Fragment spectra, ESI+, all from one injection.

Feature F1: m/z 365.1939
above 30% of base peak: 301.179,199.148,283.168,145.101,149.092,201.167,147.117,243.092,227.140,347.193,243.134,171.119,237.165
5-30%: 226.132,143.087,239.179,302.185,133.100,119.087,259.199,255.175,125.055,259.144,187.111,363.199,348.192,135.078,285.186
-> C20H29O6+; most likely C20H28O6 as [M+H]+. No structure assigned. Much of the strong signal is not assigned to this ion. Retention 276 s.

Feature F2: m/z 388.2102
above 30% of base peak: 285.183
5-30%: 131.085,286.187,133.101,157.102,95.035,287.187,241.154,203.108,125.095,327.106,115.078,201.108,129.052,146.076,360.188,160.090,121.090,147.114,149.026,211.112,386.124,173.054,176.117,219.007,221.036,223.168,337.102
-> Tentative composition C22H30NO5+. Confidence 0.61. Retention 276 s.
Fragment ions: 125.095: C8H13O+; 131.085: C10H11+; 133.101: C10H13+; 157.102: C12H13+; 211.112: C15H15O+; 223.168: C14H23O2+; 285.183: C19H25O2+

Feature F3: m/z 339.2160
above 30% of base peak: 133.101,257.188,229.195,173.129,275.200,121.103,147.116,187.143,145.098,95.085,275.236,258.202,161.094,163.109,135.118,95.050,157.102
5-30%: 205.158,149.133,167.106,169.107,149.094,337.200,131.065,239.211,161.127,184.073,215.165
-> C19H31O5+; most likely C19H30O5 as [M+H]+. No structure assigned. Retention 277 s.

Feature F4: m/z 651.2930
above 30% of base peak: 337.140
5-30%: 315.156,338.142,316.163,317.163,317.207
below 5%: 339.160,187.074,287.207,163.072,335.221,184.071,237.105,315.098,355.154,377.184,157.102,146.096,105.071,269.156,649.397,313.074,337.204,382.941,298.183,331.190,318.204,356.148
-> Tentative composition C38H44NaO8+. Another ion of the same compound would help confirm this. Confidence 0.73. Retention 281 s.
Fragment ions: 317.207: C18H30NaO3+; 339.160: C21H23O4+

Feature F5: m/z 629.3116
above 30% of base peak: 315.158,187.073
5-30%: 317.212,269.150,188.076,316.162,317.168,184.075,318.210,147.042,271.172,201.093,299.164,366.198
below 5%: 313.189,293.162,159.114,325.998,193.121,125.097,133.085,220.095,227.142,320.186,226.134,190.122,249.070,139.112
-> Ion formula C38H45O8+; adduct and structure open. This scan alone may not settle the call. Confidence 0.92. Retention 282 s.
Fragment ions: 125.097: C8H13O+; 187.073: C12H11O2+; 193.121: C12H17O2+; 227.142: C16H19O+; 299.164: C19H23O3+; 315.158: C19H23O4+; 317.212: C20H29O3+

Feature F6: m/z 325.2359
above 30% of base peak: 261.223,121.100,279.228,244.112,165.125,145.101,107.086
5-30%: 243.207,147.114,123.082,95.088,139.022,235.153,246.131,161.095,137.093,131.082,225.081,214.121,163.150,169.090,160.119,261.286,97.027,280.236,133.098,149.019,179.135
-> Ion formula C19H33O4+; adduct and structure open. Much of the strong signal is not assigned to this ion. Retention 285 s.

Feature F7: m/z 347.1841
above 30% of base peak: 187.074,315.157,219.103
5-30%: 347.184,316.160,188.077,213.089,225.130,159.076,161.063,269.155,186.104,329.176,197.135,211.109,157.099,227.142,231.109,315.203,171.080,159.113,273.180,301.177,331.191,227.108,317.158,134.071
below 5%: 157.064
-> C20H27O5+; most likely C20H26O5 as [M+H]+. No structure assigned. Confidence 0.77. Retention 286 s.
Fragment ions: 157.064: C11H9O+; 157.099: C12H13+; 171.080: C12H11O+; 187.074: C12H11O2+; 213.089: C14H13O2+; 219.103: C13H15O3+; 227.142: C16H19O+; 269.155: C18H21O2+ (C2H6O3 lost); 301.177: C19H25O3+ (CH2O2 lost); 315.157: C19H23O4+ (CH4O lost); 329.176: C20H25O4+ (H2O lost); 347.184: C20H27O5+ (precursor)

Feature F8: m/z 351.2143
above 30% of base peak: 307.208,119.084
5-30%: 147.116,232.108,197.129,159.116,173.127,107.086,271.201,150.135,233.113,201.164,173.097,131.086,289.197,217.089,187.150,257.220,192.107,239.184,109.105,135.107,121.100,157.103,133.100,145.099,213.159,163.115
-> Tentative composition C20H31O5+. Much of the strong signal is not assigned to this ion. Retention 297 s.

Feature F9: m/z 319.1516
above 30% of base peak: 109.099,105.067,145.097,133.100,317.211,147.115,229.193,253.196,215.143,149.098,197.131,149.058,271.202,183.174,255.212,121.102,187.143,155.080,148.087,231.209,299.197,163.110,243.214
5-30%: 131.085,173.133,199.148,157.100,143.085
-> Tentative composition C16H24NaO5+. Confidence 0.57. Retention 302 s.
Fragment ions: 121.102: C9H13+; 131.085: C10H11+; 133.100: C10H13+; 143.085: C11H11+; 163.110: C11H15O+; 173.133: C13H17+; 183.174: C12H23O+; 199.148: C15H19+; 215.143: C15H19O+

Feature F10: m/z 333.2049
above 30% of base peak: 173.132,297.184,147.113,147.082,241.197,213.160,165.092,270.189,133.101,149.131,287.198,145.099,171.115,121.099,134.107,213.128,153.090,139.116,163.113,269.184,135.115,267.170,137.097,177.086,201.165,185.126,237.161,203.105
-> C20H29O4+; most likely C20H28O4 as [M+H]+. No structure assigned. Much of the strong signal is not assigned to this ion. Retention 303 s.

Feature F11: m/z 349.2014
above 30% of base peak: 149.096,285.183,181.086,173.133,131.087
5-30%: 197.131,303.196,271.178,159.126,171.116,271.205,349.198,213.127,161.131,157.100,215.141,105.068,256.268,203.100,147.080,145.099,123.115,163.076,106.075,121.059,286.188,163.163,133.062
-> C20H29O5+; most likely C20H28O5 as [M+H]+. No structure assigned. Confidence 0.83. Retention 306 s.
Fragment ions: 147.080: C10H11O+; 149.096: C10H13O+; 157.100: C12H13+; 163.076: C10H11O2+; 171.116: C13H15+; 173.133: C13H17+; 181.086: C10H13O3+; 197.131: C15H17+; 213.127: C15H17O+; 215.141: C15H19O+; 271.205: C19H27O+ (CH2O4 lost); 285.183: C19H25O2+ (CH2O2 + H2O lost); 303.196: C19H27O3+ (CH2O2 lost); 349.198: C20H29O5+ (precursor)

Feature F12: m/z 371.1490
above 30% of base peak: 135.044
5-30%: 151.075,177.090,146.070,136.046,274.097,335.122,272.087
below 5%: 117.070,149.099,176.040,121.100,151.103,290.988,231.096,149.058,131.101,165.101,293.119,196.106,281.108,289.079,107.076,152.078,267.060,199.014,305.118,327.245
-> Formula: undetermined. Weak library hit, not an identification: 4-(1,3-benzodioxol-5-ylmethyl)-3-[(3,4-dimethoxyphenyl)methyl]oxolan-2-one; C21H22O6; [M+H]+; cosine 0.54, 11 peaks. Retention 310 s.

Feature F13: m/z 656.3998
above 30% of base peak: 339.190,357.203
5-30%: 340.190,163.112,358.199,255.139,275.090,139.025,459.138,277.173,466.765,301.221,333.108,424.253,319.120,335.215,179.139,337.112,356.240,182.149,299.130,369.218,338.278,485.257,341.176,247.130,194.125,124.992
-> Tentative composition C34H58NO11+. Confidence 0.54. Retention 310 s.
Fragment ions: 163.112: C11H15O+; 247.130: C15H19O3+; 255.139: C17H19O2+; 275.090: C15H15O5+; 337.112: C13H21O10+; 340.190: C21H26NO3+; 356.240: C19H34NO5+; 357.203: C22H29O4+; 358.199: C21H28NO4+; 424.253: C19H38NO9+

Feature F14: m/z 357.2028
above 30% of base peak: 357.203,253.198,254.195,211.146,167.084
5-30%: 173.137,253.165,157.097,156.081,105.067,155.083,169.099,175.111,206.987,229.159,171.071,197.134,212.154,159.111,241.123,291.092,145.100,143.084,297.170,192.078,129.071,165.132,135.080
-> Tentative composition C20H30NaO4+. Another ion of the same compound would help confirm this. Retention 313 s.

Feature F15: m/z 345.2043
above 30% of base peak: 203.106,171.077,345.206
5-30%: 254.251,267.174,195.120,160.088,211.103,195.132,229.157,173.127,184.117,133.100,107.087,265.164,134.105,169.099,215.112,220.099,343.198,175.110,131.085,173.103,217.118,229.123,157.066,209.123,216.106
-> Tentative composition C21H29O4+. Much of the strong signal is not assigned to this ion. Retention 317 s.

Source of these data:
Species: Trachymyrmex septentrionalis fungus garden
Mass spectrometer: maXis
Study design: Fungus gardens of the ant Trachymyrmex septentrionalis were extracted and profiled by LC-MS/MS for metabolomics. Samples are numbered fungus garden extracts with no explicit treatment groups, alongside methanol blanks and standard mixes.
Method: C18 UHPLC, maXis Q-TOF ESI
Extract: DCM:MeOH 2:1
Material: fungus garden
Project: 20180213 NSF FGA metadata MassIVE
Repository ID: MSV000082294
